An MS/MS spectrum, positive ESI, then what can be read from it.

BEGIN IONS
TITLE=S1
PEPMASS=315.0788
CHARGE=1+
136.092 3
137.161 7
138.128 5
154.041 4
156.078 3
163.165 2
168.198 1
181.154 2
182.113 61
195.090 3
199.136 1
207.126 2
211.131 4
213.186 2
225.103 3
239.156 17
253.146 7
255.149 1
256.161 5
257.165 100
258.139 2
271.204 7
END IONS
Ion formula probably C10H16N2NaO8+. This scan alone may not settle the call. Some main peaks are unassigned, so the spectrum may be mixed. Observed at 140 s.

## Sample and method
Source: Homo sapiens
Acquired on: LTQ Orbitrap Velos (Thermo Scientific)
Material: maternal plasma
Project: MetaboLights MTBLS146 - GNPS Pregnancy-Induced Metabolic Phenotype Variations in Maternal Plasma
